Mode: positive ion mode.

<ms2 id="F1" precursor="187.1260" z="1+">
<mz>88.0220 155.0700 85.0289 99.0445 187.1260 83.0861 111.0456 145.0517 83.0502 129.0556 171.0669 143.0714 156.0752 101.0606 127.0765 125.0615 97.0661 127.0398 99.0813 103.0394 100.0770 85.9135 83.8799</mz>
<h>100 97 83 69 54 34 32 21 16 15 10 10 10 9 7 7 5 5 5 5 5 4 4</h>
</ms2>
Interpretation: Likely inorganic or metal-containing ion. A better scan would help confirm this. Confidence 0.74. RT = 0.1 min

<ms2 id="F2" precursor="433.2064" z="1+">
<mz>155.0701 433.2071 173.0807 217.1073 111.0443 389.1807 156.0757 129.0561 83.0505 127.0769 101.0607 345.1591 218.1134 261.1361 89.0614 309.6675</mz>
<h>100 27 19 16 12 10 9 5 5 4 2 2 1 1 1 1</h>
<ion>"" "C20H33O10+ (precursor)" "C8H13O4+" "C10H17O5+" "C6H7O2+" "C18H29O9+ loss of C2H4O" "" "C6H9O3+" "C5H7O+" "C7H11O2+" "" "" "" "" "" ""</ion>
</ms2>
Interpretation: [M+H]+ of C20H32O10; best candidate, uncertain: 1,4,7,14,17,20-hexaoxacyclohexacosane-8,13,21,26-tetrone, O=C1CCCCC(=O)OCCOCCOC(=O)CCCCC(=O)OCCOCCO1. Class: Carboxylic acids and derivatives. Confidence 0.67. RT = 0.1 min.
Chance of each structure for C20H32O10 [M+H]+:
  0.67 1,4,7,14,17,20-hexaoxacyclohexacosane-8,13,21,26-tetrone, O=C1CCCCC(=O)OCCOCCOC(=O)CCCCC(=O)OCCOCCO1
  0.33 other

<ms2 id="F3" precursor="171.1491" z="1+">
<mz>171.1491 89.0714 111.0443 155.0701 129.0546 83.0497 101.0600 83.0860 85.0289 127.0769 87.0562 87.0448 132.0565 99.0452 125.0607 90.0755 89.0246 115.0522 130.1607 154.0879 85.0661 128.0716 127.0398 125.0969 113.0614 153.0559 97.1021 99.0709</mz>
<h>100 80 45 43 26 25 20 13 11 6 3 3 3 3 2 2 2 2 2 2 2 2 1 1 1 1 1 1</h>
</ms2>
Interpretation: Ion formula probably C9H19N2O+. RT = 0.1 min

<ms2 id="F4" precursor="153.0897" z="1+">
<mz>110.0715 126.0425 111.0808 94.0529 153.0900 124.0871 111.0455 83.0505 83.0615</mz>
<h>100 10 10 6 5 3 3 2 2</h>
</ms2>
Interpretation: Likely formula C9H12O2 ([M+H]+, ion C9H13O2+). RT = 0.1 min

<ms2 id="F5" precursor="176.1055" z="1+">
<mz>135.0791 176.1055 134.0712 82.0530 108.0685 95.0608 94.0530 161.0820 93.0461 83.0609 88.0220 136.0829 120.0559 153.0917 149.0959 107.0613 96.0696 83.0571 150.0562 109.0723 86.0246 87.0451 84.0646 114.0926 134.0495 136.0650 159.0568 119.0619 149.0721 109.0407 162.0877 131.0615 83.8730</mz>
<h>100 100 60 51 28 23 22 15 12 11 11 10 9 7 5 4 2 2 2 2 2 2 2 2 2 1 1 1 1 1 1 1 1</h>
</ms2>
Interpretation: Not annotated. RT = 0.1 min

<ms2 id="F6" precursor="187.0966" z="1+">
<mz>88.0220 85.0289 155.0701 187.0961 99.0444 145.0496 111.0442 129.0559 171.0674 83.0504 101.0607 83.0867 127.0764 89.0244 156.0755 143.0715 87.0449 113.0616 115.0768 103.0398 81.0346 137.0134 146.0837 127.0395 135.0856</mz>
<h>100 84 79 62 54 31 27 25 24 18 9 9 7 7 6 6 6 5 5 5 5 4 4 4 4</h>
<ion>"" "C4H5O2+" "" "C9H15O4+ (precursor)" "C5H7O2+ loss of C4H8O2" "C6H9O4+ loss of C3H6" "C6H7O2+ loss of C3H8O2" "C6H9O3+ loss of C3H6O" "" "C5H7O+" "C5H9O2+ loss of C4H6O2" "C6H11+" "C7H11O2+ loss of C2H4O2" "" "" "C7H11O3+ loss of C2H4O" "C4H7O2+" "" "C6H11O2+ loss of C3H4O2" "C4H7O3+ loss of C5H8O" "C5H5O+" "" "" "C6H7O3+ loss of C3H8O" ""</ion>
</ms2>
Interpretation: Likely formula C9H14O4 ([M+H]+, ion C9H15O4+). Confidence 0.72. RT = 0.1 min.
Chance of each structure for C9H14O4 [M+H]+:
  0.16 4-(1-methoxyethoxy)-2,5-dimethylfuran-3-one, COC(C)OC1=C(C)OC(C)C1=O
  0.84 other

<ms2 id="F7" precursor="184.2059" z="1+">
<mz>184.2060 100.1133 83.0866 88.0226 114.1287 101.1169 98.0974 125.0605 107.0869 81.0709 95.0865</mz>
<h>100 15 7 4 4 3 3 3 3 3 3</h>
<ion>"C12H26N+ (precursor)" "C6H14N+ loss of C6H12" "C6H11+" "" "C7H16N+ loss of C5H10" "" "C6H12N+ loss of C6H14" "" "" "C6H9+" "C7H11+ loss of C5H15N"</ion>
</ms2>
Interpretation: Likely formula C12H25N ([M+H]+, ion C12H26N+). Confidence 0.82. RT = 0.1 min.
Chance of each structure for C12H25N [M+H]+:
  0.10 N-hex-5-enylhexan-1-amine, C=CCCCCNCCCCCC
  0.90 other

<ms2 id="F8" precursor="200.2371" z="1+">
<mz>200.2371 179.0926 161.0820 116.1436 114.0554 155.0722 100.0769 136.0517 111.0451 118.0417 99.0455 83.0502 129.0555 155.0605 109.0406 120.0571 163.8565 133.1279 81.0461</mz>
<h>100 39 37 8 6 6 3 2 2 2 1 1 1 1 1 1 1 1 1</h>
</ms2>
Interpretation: Ion formula probably C13H30N+. A better scan would help confirm this. RT = 0.1 min

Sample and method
Organism or sample type: Homo sapiens
Acquired on: Q Exactive
Preparation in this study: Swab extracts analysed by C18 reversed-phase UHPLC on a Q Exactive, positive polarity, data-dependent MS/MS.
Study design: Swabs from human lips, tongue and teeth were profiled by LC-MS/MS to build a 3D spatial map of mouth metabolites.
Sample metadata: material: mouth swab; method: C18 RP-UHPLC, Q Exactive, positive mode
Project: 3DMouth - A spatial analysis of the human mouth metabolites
Tags: Human, Swab, Mouth, Teeth
MassIVE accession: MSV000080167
